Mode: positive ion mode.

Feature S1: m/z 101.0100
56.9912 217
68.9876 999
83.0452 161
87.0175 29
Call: Likely inorganic or metal-containing ion. A better scan would help confirm this. It comes off at 1.5 min.

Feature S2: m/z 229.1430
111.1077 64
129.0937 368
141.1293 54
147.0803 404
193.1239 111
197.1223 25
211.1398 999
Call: Tentative composition C12H21O4+. Much of the strong signal is not assigned to this ion. It comes off at 1.4 min.

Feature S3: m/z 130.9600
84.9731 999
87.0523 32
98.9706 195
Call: Likely inorganic or metal-containing ion. It comes off at 1.6 min.

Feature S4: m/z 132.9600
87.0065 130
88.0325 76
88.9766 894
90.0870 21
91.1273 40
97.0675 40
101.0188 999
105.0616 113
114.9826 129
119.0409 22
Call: Likely inorganic or metal-containing ion. A better scan would help confirm this. It comes off at 1.4 min.

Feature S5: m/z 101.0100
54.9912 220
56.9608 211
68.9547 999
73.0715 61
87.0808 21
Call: Likely inorganic or metal-containing ion. A better scan would help confirm this. It comes off at 1.5 min.

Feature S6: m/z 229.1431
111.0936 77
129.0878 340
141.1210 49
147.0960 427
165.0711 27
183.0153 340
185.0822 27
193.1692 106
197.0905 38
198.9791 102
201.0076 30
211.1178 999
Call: Tentative composition C12H21O4+. A better scan would help confirm this. Much of the strong signal is not assigned to this ion. It comes off at 1.4 min.

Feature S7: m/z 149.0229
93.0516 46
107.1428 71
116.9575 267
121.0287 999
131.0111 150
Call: Tentative composition C8H5O3+. It comes off at 1.4 min.
Peak formulas, by exact mass: 121.0287: C7H5O2+ loss of CO

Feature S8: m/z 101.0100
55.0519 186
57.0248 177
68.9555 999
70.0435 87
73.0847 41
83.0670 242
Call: Likely inorganic or metal-containing ion. A better scan would help confirm this. It comes off at 1.6 min.

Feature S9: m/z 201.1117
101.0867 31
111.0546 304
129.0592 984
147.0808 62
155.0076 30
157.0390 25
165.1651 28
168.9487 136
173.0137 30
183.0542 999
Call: Tentative composition C10H17O4+. A better scan would help confirm this. Much of the strong signal is not assigned to this ion. It comes off at 1.4 min.

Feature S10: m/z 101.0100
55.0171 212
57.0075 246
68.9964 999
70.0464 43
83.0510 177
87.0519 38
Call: Likely inorganic or metal-containing ion. A better scan would help confirm this. It comes off at 1.5 min.

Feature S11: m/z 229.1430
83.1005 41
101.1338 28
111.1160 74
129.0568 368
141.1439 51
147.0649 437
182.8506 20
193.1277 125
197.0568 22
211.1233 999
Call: Tentative composition C12H21O4+. A better scan would help confirm this. Much of the strong signal is not assigned to this ion. It comes off at 1.4 min.

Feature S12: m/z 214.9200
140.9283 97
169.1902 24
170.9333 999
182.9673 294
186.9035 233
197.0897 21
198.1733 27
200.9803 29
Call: Likely inorganic or metal-containing ion. A better scan would help confirm this. It comes off at 1.6 min.

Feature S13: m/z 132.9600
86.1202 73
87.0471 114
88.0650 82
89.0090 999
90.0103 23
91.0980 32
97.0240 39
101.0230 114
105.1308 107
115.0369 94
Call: Likely inorganic or metal-containing ion. A better scan would help confirm this. It comes off at 1.4 min.

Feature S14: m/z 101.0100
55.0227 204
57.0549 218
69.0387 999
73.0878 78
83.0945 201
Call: Likely inorganic or metal-containing ion. A better scan would help confirm this. It comes off at 1.5 min.

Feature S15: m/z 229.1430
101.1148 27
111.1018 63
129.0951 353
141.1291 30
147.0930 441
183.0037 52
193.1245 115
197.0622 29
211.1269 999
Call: Tentative composition C12H21O4+. A better scan would help confirm this. Much of the strong signal is not assigned to this ion. It comes off at 1.4 min.

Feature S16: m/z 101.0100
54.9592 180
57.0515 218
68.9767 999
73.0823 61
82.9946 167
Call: Likely inorganic or metal-containing ion. A better scan would help confirm this. It comes off at 1.5 min.

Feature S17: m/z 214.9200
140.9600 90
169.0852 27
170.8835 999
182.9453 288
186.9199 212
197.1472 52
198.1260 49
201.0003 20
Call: Likely inorganic or metal-containing ion. It comes off at 1.6 min.

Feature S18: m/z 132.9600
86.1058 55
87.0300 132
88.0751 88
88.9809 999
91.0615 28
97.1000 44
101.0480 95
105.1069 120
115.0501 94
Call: Likely inorganic or metal-containing ion. A better scan would help confirm this. It comes off at 1.4 min.

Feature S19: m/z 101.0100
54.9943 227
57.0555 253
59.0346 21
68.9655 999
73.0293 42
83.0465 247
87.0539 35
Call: Likely inorganic or metal-containing ion. A better scan would help confirm this. It comes off at 1.5 min.

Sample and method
Sample origin: Homo sapiens
Instrument: LTQ Orbitrap Velos (Thermo Scientific)
Study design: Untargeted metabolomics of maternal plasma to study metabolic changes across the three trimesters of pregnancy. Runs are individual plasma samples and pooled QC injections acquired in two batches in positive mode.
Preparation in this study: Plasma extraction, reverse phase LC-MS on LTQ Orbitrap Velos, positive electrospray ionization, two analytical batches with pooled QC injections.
Material: maternal plasma
Project: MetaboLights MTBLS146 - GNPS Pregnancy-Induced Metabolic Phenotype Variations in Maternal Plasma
Keywords: Homo sapiens
